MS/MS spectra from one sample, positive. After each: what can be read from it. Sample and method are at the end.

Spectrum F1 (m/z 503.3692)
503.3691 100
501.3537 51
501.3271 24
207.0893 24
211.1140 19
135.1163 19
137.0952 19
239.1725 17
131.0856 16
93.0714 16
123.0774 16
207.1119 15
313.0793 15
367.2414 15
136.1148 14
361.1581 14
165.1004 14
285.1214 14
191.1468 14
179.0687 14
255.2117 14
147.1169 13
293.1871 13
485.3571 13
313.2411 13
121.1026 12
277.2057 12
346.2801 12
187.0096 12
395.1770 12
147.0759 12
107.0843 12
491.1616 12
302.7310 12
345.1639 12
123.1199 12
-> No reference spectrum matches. No formula scored well. Precursor loses H2O to 485.3571. Small ions: 147.1169 C11H15+, 147.0759 C5H11N2O3+, 135.1163 C10H15+, 131.0856 C10H11+. tR 8.2 min.

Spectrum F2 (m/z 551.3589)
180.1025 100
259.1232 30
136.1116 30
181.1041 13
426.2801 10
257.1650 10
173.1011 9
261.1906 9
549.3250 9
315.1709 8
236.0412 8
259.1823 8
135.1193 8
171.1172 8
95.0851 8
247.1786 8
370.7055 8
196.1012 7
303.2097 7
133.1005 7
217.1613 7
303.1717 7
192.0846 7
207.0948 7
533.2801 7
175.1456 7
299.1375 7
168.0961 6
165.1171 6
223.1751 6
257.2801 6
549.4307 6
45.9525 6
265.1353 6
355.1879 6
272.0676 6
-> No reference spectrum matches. No formula scored well. Small ions: 171.1172 C13H15+, 136.1116 C9H14N+, 133.1005 C10H13+, 95.0851 C7H11+. tR 8.2 min.

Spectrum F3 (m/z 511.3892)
137.1072 100 C8H13N2+
475.3678 35 C32H47N2O+ (loss of 2 H2O)
339.2667 26
493.3776 21 C32H49N2O2+ (loss of H2O)
321.2575 16 C24H33+ (loss of C8H18N2O3)
476.3732 14
138.1097 12
229.1581 8 C16H21O+
457.3584 8 C32H45N2+ (loss of 3 H2O)
322.2614 8
297.2203 6 C21H29O+
494.3823 6
458.3585 6
161.1320 6 C12H17+
159.1161 5 C12H15+
185.1312 5 C14H17+
203.1435 5 C14H19O+
340.2714 5
211.1482 5 C16H19+
147.1176 5 C11H15+
229.1956 5 C17H25+
239.1781 5 C18H23+
243.1714 5 C12H23N2O3+
119.0856 4 C9H11+
213.1655 4
145.1034 4
511.3913 4 C32H51N2O3+ (precursor)
225.1656 4
120.0820 4
-> [M+H]+ of C32H50N2O3; a weak lead is CC(CCC(=O)NCCNc1ccccc1)C1CCC2C3CCC4CC(O)CCC4(C)C3CC(O)C12C or something close to it. Confidence 0.51. tR 8.3 min.

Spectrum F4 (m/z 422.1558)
270.1411 100 C16H17FN3+ (loss of C4H8O4S)
422.1546 46 C20H25FN3O4S+ (precursor)
284.1564 24 C17H19FN3+ (loss of C3H6O4S)
271.1445 18
344.1766 14 C19H23FN3O2+ (loss of CH2O2S)
242.1098 9 C14H13FN3+ (loss of C6H12O4S)
256.1247 9 C15H15FN3+ (loss of C5H10O4S)
342.1617 8
207.0915 6
285.1598 5
257.1310 5
201.0830 5 C12H10FN2+
343.1656 4
-> [M+H]+ of C20H24FN3O4S; a weak lead is CC(C)c1nc(N(C)S(C)(=O)=O)nc(-c2ccc(F)cc2)c1C=CC1OCCO1 or something close to it. Confidence 0.52. tR 8.5 min.

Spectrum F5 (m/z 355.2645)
161.1341 100
133.1010 79 C10H13+
247.1709 79 C16H23O2+ (loss of C8H12)
135.1167 69 C10H15+
147.1168 69 C11H15+
337.2501 61
189.1618 53
201.1633 53 C15H21+ (loss of C9H14O2)
119.0864 47 C9H11+
187.1510 46
355.2620 44 C24H35O2+ (precursor)
215.1799 42 C16H23+ (loss of C8H12O2)
261.1840 41 C17H25O2+ (loss of C7H10)
211.1467 41 C16H19+ (loss of C8H16O2)
121.1014 38 C9H13+
221.1531 38 C14H21O2+ (loss of C10H14)
173.1305 38
109.1021 38 C8H13+
105.0680 35
131.0842 35
249.1816 35
195.1399 34
213.1637 34 C16H21+ (loss of C8H14O2)
145.0983 31
185.1354 31
159.1179 30 C12H15+ (loss of C12H20O2)
93.0706 29 C7H9+
188.1550 29 C14H20+•
197.1306 28
339.2672 28
203.0352 27
157.1025 26
149.1341 25
175.1473 25 C13H19+ (loss of C11H16O2)
123.0774 21
107.0855 21 C8H11+
-> Ion C24H35O2+, likely [M+H-2H2O]+ of C24H38O4; structure open. Confidence 0.87. tR 8.5 min.
Chance of each structure for C24H38O4 [M+H-2H2O]+: 3alpha,12beta-Dihydroxy-5beta-chol-9(11)-en-24-oic Acid, CC(CCC(=O)O)C1CCC2C3CCC4CC(O)CCC4(C)C3=CC(O)C12C, p=7%; CC(CCC(=O)O)C1CCC2C3C(O)CC4CCC=CC4(C)C3CC(O)C12C, p=3%; not listed, p=90%

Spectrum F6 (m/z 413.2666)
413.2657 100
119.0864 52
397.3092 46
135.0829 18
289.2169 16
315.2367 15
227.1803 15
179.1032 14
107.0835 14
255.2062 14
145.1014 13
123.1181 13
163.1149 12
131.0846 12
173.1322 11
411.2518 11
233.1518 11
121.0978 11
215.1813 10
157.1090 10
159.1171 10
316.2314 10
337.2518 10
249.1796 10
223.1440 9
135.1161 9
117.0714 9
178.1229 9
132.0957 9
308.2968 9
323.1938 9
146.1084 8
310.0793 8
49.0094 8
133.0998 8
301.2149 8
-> Ion formula probably C24H38NaO4+. tR 8.5 min.

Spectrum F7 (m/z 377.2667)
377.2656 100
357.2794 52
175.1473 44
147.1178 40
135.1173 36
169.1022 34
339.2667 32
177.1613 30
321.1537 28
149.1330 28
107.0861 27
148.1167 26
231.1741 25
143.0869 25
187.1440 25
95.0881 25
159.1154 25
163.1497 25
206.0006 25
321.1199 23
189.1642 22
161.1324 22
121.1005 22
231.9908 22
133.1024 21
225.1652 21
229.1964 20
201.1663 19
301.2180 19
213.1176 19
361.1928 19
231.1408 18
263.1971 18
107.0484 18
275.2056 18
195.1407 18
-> Ion formula probably C23H37O4+. A better scan would help confirm this. tR 8.6 min.

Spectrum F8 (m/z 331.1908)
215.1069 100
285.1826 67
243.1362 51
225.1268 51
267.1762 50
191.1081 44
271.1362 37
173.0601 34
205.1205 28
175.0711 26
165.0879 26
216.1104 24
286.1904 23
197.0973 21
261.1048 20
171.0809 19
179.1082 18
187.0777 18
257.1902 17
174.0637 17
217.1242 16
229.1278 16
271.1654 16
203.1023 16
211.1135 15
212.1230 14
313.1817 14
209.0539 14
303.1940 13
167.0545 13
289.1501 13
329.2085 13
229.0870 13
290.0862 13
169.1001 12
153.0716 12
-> The ion is C20H27O4+. A better scan would help confirm this. tR 8.7 min.

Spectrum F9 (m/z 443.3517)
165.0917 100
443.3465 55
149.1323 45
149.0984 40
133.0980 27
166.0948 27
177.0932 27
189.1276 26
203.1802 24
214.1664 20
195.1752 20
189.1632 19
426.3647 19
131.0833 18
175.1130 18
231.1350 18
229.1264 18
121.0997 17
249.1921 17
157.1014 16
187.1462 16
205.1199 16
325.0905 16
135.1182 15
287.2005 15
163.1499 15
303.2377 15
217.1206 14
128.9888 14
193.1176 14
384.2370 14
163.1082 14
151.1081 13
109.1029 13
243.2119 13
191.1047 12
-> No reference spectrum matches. No formula scored well. Small ions: 157.1014 C12H13+, 149.1323 C11H17+. tR 8.8 min.

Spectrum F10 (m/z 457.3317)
165.0908 100 C10H13O2+
149.0972 55 C10H13O+
133.1014 44 C10H13+
205.1239 33
217.1584 33 C15H21O+
189.1627 29 C14H21+
175.1489 25 C13H19+
147.1171 25 C11H15+
455.3091 22
177.1635 21 C13H21+
145.1017 20 C11H13+
188.1521 20
173.1343 19
149.1331 19 C11H17+
201.1665 18
119.0848 18 C9H11+
161.1314 18 C12H17+
163.1495 17
151.0745 17 C9H11O2+
121.0990 16
185.1324 16 C14H17+
123.1175 16 C9H15+
233.1597 15
393.3473 15
203.1471 15
231.1335 15
162.1317 15
135.1140 14
413.3373 14
131.0868 14
171.1183 14
179.1070 14 C11H15O2+
197.1285 14
301.2034 14
213.1661 13
138.1257 13
-> Ion formula probably C29H45O4+. Confidence 0.80. tR 9.0 min.

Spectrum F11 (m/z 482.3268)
309.2588 100 C23H33+ (loss of C7H11NO4)
145.1016 43 C11H13+
165.0913 40 C10H13O2+
355.2625 37 C24H35O2+ (loss of C6H9NO2)
337.2543 28 C24H33O+ (loss of C6H11NO3)
310.2615 26
149.0956 21 C10H13O+
149.1325 16 C11H17+
199.1481 14 C15H19+
110.0587 14
159.1187 13
147.1150 13
166.0966 13
161.1305 12
373.2745 11 C24H37O3+ (loss of C6H7NO)
319.2405 11 C24H31+ (loss of C6H13NO4)
163.1480 10 C12H19+
215.1792 9 C16H23+
356.2674 9
121.1000 9
209.1325 9 C16H17+
338.2589 8
213.1651 8 C16H21+
201.1638 8 C15H21+
123.1135 7
192.1048 7
185.1322 7 C14H17+
187.1497 7
339.2670 7 C24H35O+ (loss of C6H9NO3)
245.1559 7
205.1231 6 C13H17O2+
320.2460 6
105.0710 6 C8H9+
131.0880 6
133.0995 6
374.2829 6 C27H36N+ (loss of C3H8O4)
-> Ion formula probably C30H44NO4+. Confidence 0.78. tR 9.1 min.

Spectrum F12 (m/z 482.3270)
165.0912 100 C10H13O2+
309.2568 41 C23H33+ (loss of C7H11NO4)
166.0943 23
145.0998 16
133.1001 10 C10H13+
161.1351 10
355.2664 9
149.0975 9
163.1520 9
319.2390 8
167.0974 7
356.2613 7
337.2539 7 C24H33O+ (loss of C6H11NO3)
119.0856 7 C9H11+
201.1619 6
121.1023 6 C9H13+
147.1163 6 C11H15+
310.2647 6
146.1056 6
159.1207 5
161.0946 5
205.1942 5 C15H25+
123.1169 5 C9H15+
137.0956 5 C9H13O+
245.1509 5
313.2182 5 C21H29O2+ (loss of C9H15NO2)
150.1381 5
421.2459 5
189.1579 5
189.1237 5
215.1788 5 C16H23+
227.1458 5
110.0586 5
213.1657 5
227.1875 4
186.1028 4
-> Ion formula probably C30H44NO4+. Likely class: Steroids and steroid derivatives. A better scan would help confirm this. Confidence 0.76. tR 9.1 min.

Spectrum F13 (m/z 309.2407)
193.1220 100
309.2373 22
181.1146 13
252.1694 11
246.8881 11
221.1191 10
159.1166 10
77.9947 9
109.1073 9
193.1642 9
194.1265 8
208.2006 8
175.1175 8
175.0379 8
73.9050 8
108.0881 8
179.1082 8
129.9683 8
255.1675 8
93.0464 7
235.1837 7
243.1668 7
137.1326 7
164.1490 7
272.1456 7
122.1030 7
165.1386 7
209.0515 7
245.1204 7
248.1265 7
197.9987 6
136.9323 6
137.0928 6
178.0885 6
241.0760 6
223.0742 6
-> Ion formula probably C17H34NaO3+. This ion alone may not settle the call. Much of the strong signal is not assigned to this ion. tR 9.1 min.

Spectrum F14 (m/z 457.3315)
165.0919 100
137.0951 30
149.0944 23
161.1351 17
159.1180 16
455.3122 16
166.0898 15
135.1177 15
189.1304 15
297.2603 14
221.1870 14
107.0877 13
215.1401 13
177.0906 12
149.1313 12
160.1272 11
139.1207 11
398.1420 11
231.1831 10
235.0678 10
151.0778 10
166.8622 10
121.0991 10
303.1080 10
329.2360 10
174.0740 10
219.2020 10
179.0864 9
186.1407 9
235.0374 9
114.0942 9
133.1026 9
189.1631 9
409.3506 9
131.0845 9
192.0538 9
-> Ion formula probably C29H45O4+. tR 9.2 min.

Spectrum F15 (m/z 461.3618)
165.0915 100 C10H13O2+
149.0960 91 C10H13O+
189.1274 45 C13H17O+
166.0946 23
175.1119 11 C12H15O+
203.1489 9
411.3548 9
205.1239 8
123.0780 8
227.1474 8
203.1792 7 C15H23+
180.1007 6
161.1324 6 C12H17+
219.2110 6 C16H27+
137.1305 6
190.1680 6
135.1176 6 C10H15+
107.0846 5 C8H11+
185.1352 5
289.1567 5
139.1112 5 C9H15O+
119.0857 5 C9H11+
172.1232 5
175.1483 5 C13H19+
327.1835 5
159.0802 5 C11H11O+
225.2051 5
121.0663 4
121.1035 4
123.1189 4
267.2136 4
445.3300 4 C28H45O4+ (loss of CH4)
173.1302 4
189.1631 4 C14H21+
226.1432 4
-> Ion formula probably C29H49O4+. Confidence 0.73. tR 9.2 min.
Chance of each structure for C29H48O4 [M+H]+: 13'-carboxy-alpha-tocopherol, Cc1c(C)c2c(c(C)c1O)CCC(C)(CCCC(C)CCCC(C)CCCC(C)C(=O)O)O2, p=30%; CCCC(Oc1c(C)c(C)c2c(c1C)CCC(C)(CCCC(C)CCCC(C)C)O2)C(=O)O, p=3%; not listed, p=67%

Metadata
Organism: Homo sapiens
MS platform: maXis
Study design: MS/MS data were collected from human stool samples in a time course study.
Method: maXis instrument, MS/MS
Material: stool
Project: Human Stool Study from Human Stool
Keywords: Human, Time Course, Stool
